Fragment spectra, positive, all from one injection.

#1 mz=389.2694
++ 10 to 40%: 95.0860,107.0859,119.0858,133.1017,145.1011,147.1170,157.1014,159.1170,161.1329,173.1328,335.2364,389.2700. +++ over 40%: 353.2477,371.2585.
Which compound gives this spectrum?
Likely CC(CCC(=O)O)C1CCC2C3C(O)C(O)C4CC(O)CCC4(C)C3CC(O)C12C or a close isomer (C24H40O6, [M+H-2H2O]+). RT 4.3 min.
Assigned peaks: 95.0860 C7H11+; 107.0859 C8H11+; 119.0858 C9H11+; 157.1014 C12H13+; 159.1170 C12H15+; 161.1329 C12H17+; 173.1328 C13H17+; 353.2477 C24H33O2+; 371.2585 C24H35O3+; 389.2700 C24H37O4+ (precursor)
Structure candidates, most likely first: 3beta,7alpha,12alpha-Trihydroxychol-5-en-24-oic Acid, CC(CCC(=O)O)C1CCC2C3C(O)C=C4CC(O)CCC4(C)C3CC(O)C12C as [M+H-H2O]+ 0.11; CC(CCC(=O)O)C1CCC2C3C(O)C(O)C4CC(O)CCC4(C)C3CC(O)C12C as [M+H-2H2O]+ 0.05; CC(CCC(=O)O)C1CCC2C3C(=O)C(O)C4CC(O)CCC4(C)C3CCC12C as [M+H-H2O]+ 0.04; not listed 0.80

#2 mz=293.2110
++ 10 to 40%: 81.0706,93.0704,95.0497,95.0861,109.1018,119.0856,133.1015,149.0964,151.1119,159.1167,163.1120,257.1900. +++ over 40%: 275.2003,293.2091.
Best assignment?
Mass differences fit H2O to 275.2003, 2 H2O to 257.1900. Fragments with one fitting formula: 163.1120 C11H15O+, 159.1167 C12H15+, 151.1119 C10H15O+, 149.0964 C10H13O+, 119.0856 C9H11+, 109.1018 C8H13+, 95.0861 C7H11+, 95.0497 C6H7O+, 93.0704 C7H9+, 81.0706 C6H9+. No formula scored well. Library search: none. RT 4.4 min.

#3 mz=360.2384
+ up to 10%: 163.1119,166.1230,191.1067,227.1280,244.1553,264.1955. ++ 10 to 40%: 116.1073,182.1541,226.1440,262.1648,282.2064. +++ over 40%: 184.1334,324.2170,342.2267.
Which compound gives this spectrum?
Ion C18H34NO6+, likely [M+H]+ of C18H33NO6; structure open. This scan alone may not settle the call. RT 4.4 min.
Assigned peaks: 116.1073 C6H14NO+; 163.1119 C11H15O+; 166.1230 C10H16NO+; 182.1541 C11H20NO+; 184.1334 C10H18NO2+; 191.1067 C12H15O2+; 226.1440 C12H20NO3+; 227.1280 C12H19O4+; 244.1553 C12H22NO4+; 262.1648 C12H24NO5+; 264.1955 C16H26NO2+; 282.2064 C16H28NO3+; 324.2170 C18H30NO4+

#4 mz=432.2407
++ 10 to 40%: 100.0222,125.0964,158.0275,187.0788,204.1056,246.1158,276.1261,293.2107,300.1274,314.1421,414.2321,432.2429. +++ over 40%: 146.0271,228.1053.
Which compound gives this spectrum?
Ion C21H38NO6S+, likely [M+H]+ of C21H37NO6S; structure open. RT 4.4 min.
Assigned peaks: 100.0222 C4H6NS+; 125.0964 C8H13O+; 146.0271 C5H8NO2S+; 158.0275 C6H8NO2S+; 187.0788 C9H15O2S+; 204.1056 C9H18NO2S+; 228.1053 C11H18NO2S+; 246.1158 C11H20NO3S+; 300.1274 C14H22NO4S+; 314.1421 C15H24NO4S+; 414.2321 C21H36NO5S+; 432.2429 C21H38NO6S+ (precursor)

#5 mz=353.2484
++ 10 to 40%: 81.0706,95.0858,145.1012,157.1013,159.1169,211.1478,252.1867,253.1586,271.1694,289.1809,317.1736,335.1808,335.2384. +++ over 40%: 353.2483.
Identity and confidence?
Tentative composition C24H33O2+. Possibly formed in the source. RT 4.5 min.
Assigned peaks: 81.0706 C6H9+; 95.0858 C7H11+; 157.1013 C12H13+; 159.1169 C12H15+; 211.1478 C16H19+; 253.1586 C18H21O+; 271.1694 C18H23O2+; 335.2384 C24H31O+; 353.2483 C24H33O2+ (precursor)

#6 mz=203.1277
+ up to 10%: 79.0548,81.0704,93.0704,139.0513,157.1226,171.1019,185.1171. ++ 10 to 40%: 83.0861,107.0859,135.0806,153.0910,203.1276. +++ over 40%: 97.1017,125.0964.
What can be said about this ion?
[M+H]+ of C10H18O4; best candidate, uncertain: COC(=O)CCCCCCCC(=O)O. RT 4.5 min.
Assigned peaks: 79.0548 C6H7+; 81.0704 C6H9+; 83.0861 C6H11+; 93.0704 C7H9+; 97.1017 C7H13+; 107.0859 C8H11+; 125.0964 C8H13O+; 135.0806 C9H11O+; 153.0910 C9H13O2+; 157.1226 C9H17O2+; 171.1019 C9H15O3+; 203.1276 C10H19O4+ (precursor)
Structure candidates for C10H18O4 [M+H]+, most likely first: COC(=O)CCCCCCCC(=O)O 0.66; Sebacic acid, O=C(O)CCCCCCCCC(=O)O 0.09; not listed 0.25

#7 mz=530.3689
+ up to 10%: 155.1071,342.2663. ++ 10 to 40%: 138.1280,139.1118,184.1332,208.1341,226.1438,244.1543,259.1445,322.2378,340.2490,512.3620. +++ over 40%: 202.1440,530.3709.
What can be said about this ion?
Tentative composition C28H52NO8+. RT 4.5 min.
Assigned peaks: 138.1280 C9H16N+; 139.1118 C9H15O+; 155.1071 C9H15O2+; 184.1332 C10H18NO2+; 202.1440 C10H20NO3+; 208.1341 C12H18NO2+; 226.1438 C12H20NO3+; 244.1543 C12H22NO4+; 322.2378 C19H32NO3+; 340.2490 C19H34NO4+; 530.3709 C28H52NO8+ (precursor)

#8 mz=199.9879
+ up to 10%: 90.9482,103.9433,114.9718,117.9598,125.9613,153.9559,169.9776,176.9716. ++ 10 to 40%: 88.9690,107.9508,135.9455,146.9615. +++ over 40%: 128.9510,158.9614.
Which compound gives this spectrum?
Likely inorganic or metal-containing ion. RT 4.5 min.

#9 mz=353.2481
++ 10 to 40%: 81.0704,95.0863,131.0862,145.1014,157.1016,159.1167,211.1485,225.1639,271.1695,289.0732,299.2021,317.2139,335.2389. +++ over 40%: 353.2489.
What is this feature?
Tentative composition C24H33O2+. Likely class: Steroids and steroid derivatives. RT 4.6 min.
Assigned peaks: 81.0704 C6H9+; 95.0863 C7H11+; 131.0862 C10H11+; 157.1016 C12H13+; 159.1167 C12H15+; 211.1485 C16H19+; 225.1639 C17H21+; 271.1695 C18H23O2+; 299.2021 C20H27O2+; 335.2389 C24H31O+; 353.2489 C24H33O2+ (precursor)

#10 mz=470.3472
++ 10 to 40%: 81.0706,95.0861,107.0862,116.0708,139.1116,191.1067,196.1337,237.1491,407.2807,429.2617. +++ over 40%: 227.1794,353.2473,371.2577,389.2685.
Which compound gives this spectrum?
Tentative composition C26H48NO6+. RT 4.6 min.
Assigned peaks: 81.0706 C6H9+; 95.0861 C7H11+; 107.0862 C8H11+; 139.1116 C9H15O+; 191.1067 C12H15O2+; 196.1337 C11H18NO2+; 227.1794 C17H23+; 237.1491 C14H21O3+; 353.2473 C24H33O2+; 389.2685 C24H37O4+; 407.2807 C24H39O5+

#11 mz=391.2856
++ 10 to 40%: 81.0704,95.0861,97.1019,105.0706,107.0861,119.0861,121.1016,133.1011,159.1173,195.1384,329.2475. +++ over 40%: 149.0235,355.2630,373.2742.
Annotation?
The ion is C24H39O4+. Likely class: Steroids and steroid derivatives. This scan alone may not settle the call. RT 4.6 min.
Assigned peaks: 81.0704 C6H9+; 95.0861 C7H11+; 97.1019 C7H13+; 105.0706 C8H9+; 107.0861 C8H11+; 119.0861 C9H11+; 149.0235 C8H5O3+; 159.1173 C12H15+; 195.1384 C12H19O2+; 329.2475 C22H33O2+; 355.2630 C24H35O2+; 373.2742 C24H37O3+

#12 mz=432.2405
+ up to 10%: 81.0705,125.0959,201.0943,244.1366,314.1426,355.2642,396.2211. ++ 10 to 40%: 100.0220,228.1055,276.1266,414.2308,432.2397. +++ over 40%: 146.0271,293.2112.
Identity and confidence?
Ion C21H38NO6S+, likely [M+H]+ of C21H37NO6S; structure open. RT 4.6 min.
Assigned peaks: 81.0705 C6H9+; 100.0220 C4H6NS+; 125.0959 C8H13O+; 146.0271 C5H8NO2S+; 201.0943 C10H17O2S+; 228.1055 C11H18NO2S+; 244.1366 C12H22NO2S+; 276.1266 C12H22NO4S+; 293.2112 C18H29O3+; 314.1426 C15H24NO4S+; 396.2211 C21H34NO4S+; 414.2308 C21H36NO5S+; 432.2397 C21H38NO6S+ (precursor)
Structure candidates for C21H37NO6S [M+H]+, most likely first: CCCCCC(O)C(C=CC(=O)CCCCCCCC(=O)O)SCC(N)C(=O)O (in silico) 0.13; CCCCCC1OC1C(CC(=O)CCCCCCCC(=O)O)SCC(N)C(=O)O (in silico) 0.07; not listed 0.80

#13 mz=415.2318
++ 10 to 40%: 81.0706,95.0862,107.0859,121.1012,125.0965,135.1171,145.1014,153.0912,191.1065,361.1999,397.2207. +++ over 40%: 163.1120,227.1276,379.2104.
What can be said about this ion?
Tentative composition C21H35O8+. RT 4.7 min.
Assigned peaks: 81.0706 C6H9+; 95.0862 C7H11+; 107.0859 C8H11+; 125.0965 C8H13O+; 153.0912 C9H13O2+; 163.1120 C11H15O+; 191.1065 C12H15O2+; 227.1276 C12H19O4+

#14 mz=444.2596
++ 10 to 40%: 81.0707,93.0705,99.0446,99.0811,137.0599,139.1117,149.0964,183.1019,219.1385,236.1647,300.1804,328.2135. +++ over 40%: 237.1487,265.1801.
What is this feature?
The ion is C22H38NO8+. This scan alone may not settle the call. RT 4.7 min.
Assigned peaks: 81.0707 C6H9+; 93.0705 C7H9+; 99.0446 C5H7O2+; 99.0811 C6H11O+; 137.0599 C8H9O2+; 139.1117 C9H15O+; 149.0964 C10H13O+; 183.1019 C10H15O3+; 219.1385 C14H19O2+; 236.1647 C14H22NO2+; 237.1487 C14H21O3+; 265.1801 C16H25O3+; 300.1804 C15H26NO5+; 328.2135 C17H30NO5+

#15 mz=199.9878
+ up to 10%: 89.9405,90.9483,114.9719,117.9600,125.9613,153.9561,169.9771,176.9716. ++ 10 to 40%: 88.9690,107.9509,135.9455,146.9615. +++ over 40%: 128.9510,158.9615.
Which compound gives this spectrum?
Likely inorganic or metal-containing ion. RT 4.7 min.

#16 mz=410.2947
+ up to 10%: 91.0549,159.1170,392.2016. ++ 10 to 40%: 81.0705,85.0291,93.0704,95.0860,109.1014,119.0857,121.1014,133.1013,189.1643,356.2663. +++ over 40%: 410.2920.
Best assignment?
Fragments with one fitting formula: 159.1170 C12H15+, 119.0857 C9H11+, 109.1014 C8H13+, 95.0860 C7H11+, 93.0704 C7H9+, 91.0549 C7H7+, 85.0291 C4H5O2+, 81.0705 C6H9+. No formula scored well. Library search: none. RT 4.9 min.

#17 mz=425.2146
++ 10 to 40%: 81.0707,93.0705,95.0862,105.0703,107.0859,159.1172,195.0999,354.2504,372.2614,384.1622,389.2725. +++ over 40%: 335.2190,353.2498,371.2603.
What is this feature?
Fragments with one fitting formula: 159.1172 C12H15+, 107.0859 C8H11+, 105.0703 C8H9+, 95.0862 C7H11+, 93.0705 C7H9+. No formula scored well. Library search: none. RT 4.9 min.

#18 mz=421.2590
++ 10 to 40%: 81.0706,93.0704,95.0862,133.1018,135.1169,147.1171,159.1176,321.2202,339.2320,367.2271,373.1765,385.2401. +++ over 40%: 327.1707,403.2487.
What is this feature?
Tentative composition C24H37O6+. Another ion of the same compound would help confirm this. RT 4.9 min.
Assigned peaks: 81.0706 C6H9+; 93.0704 C7H9+; 95.0862 C7H11+; 159.1176 C12H15+; 339.2320 C23H31O2+; 367.2271 C24H31O3+; 403.2487 C24H35O5+

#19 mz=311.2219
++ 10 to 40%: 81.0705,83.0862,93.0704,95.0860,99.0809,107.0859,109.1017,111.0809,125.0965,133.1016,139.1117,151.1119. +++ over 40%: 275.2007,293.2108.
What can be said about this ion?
The ion is C18H31O4+. Likely class: Fatty Acyls. RT 5.0 min.
Assigned peaks: 81.0705 C6H9+; 83.0862 C6H11+; 93.0704 C7H9+; 95.0860 C7H11+; 99.0809 C6H11O+; 107.0859 C8H11+; 109.1017 C8H13+; 111.0809 C7H11O+; 125.0965 C8H13O+; 139.1117 C9H15O+; 151.1119 C10H15O+; 275.2007 C18H27O2+

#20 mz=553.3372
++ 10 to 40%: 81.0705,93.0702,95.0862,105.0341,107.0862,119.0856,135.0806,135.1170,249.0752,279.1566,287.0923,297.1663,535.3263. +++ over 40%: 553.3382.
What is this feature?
Fragments with one fitting formula: 135.0806 C9H11O+, 119.0856 C9H11+, 107.0862 C8H11+, 95.0862 C7H11+, 93.0702 C7H9+, 81.0705 C6H9+. No formula scored well. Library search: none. RT 5.0 min.

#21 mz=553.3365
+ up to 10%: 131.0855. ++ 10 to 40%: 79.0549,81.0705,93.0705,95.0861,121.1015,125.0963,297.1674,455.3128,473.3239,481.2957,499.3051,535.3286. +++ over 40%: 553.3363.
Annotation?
Tentative composition C30H49O9+. This scan alone may not settle the call. RT 5.2 min.
Assigned peaks: 79.0549 C6H7+; 81.0705 C6H9+; 93.0705 C7H9+; 95.0861 C7H11+; 125.0963 C8H13O+; 131.0855 C10H11+; 481.2957 C30H41O5+; 499.3051 C30H43O6+; 535.3286 C30H47O8+; 553.3363 C30H49O9+ (precursor)

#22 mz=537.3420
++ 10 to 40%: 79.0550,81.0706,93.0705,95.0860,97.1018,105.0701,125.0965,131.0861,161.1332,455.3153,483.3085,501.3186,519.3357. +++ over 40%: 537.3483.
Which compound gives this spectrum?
Fragments with one fitting formula: 161.1332 C12H17+, 131.0861 C10H11+, 125.0965 C8H13O+, 105.0701 C8H9+, 97.1018 C7H13+, 95.0860 C7H11+, 93.0705 C7H9+, 81.0706 C6H9+. No formula scored well. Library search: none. RT 5.3 min.

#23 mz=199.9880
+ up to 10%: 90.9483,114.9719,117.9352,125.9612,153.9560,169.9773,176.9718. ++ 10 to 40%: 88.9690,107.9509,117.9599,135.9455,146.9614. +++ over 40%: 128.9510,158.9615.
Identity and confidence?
Likely inorganic or metal-containing ion. RT 5.3 min.

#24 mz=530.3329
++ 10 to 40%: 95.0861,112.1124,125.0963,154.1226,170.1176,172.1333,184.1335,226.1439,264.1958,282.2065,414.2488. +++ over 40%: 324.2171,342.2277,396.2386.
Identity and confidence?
Tentative composition C27H48NO9+. RT 5.3 min.
Assigned peaks: 95.0861 C7H11+; 112.1124 C7H14N+; 125.0963 C8H13O+; 154.1226 C9H16NO+; 170.1176 C9H16NO2+; 172.1333 C9H18NO2+; 184.1335 C10H18NO2+; 226.1439 C12H20NO3+; 264.1958 C16H26NO2+; 282.2065 C16H28NO3+; 324.2171 C18H30NO4+; 342.2277 C18H32NO5+; 396.2386 C21H34NO6+; 414.2488 C21H36NO7+

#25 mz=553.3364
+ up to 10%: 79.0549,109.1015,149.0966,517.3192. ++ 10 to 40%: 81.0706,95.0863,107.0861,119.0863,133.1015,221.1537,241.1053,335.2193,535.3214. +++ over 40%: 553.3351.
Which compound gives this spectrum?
Fragments with one fitting formula: 149.0966 C10H13O+, 119.0863 C9H11+, 109.1015 C8H13+, 107.0861 C8H11+, 81.0706 C6H9+, 79.0549 C6H7+. No formula scored well. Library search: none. RT 5.4 min.

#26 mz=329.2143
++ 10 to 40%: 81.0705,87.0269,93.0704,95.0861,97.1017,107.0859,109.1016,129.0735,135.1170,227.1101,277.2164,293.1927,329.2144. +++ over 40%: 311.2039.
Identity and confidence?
Tentative composition C18H33O3S+. RT 5.5 min.
Assigned peaks: 81.0705 C6H9+; 87.0269 C4H7S+; 93.0704 C7H9+; 95.0861 C7H11+; 97.1017 C7H13+; 107.0859 C8H11+; 109.1016 C8H13+; 129.0735 C7H13S+; 227.1101 C12H19O2S+; 277.2164 C18H29O2+; 311.2039 C18H31O2S+; 329.2144 C18H33O3S+ (precursor)

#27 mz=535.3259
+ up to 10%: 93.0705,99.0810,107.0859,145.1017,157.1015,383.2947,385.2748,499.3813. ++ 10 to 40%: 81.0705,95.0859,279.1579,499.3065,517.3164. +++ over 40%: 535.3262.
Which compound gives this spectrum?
Tentative composition C30H47O8+. RT 5.5 min.
Assigned peaks: 81.0705 C6H9+; 93.0705 C7H9+; 95.0859 C7H11+; 99.0810 C6H11O+; 107.0859 C8H11+; 157.1015 C12H13+; 383.2947 C26H39O2+; 385.2748 C25H37O3+; 499.3065 C30H43O6+; 517.3164 C30H45O7+; 535.3262 C30H47O8+ (precursor)

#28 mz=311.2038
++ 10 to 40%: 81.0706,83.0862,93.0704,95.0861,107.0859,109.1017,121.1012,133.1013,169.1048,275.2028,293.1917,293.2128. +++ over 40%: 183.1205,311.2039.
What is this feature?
Fragments with one fitting formula: 109.1017 C8H13+, 107.0859 C8H11+, 95.0861 C7H11+, 93.0704 C7H9+, 83.0862 C6H11+, 81.0706 C6H9+. No formula scored well. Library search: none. RT 5.6 min.

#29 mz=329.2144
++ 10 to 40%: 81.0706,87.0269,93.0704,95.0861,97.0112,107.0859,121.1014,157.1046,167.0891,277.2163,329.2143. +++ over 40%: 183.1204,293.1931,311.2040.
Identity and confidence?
Tentative composition C18H33O3S+. RT 5.6 min.
Assigned peaks: 81.0706 C6H9+; 87.0269 C4H7S+; 93.0704 C7H9+; 95.0861 C7H11+; 97.0112 C5H5S+; 107.0859 C8H11+; 157.1046 C9H17S+; 167.0891 C10H15S+; 183.1204 C11H19S+; 277.2163 C18H29O2+; 311.2040 C18H31O2S+; 329.2143 C18H33O3S+ (precursor)

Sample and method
Organism or sample type: Mus musculus
Instrument: Q Exactive
Study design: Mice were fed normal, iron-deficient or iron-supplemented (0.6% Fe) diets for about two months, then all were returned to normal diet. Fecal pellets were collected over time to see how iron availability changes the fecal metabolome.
Run details: treatment: iron-supplemented diet (0.6% Fe); material: feces; health: healthy; time: day 68; extract: methanol-water (4:1); method: C18 reverse phase, ESI positive, Q Exactive, microflow
Dataset: 09182020 Mouse diet study microflow
Keywords: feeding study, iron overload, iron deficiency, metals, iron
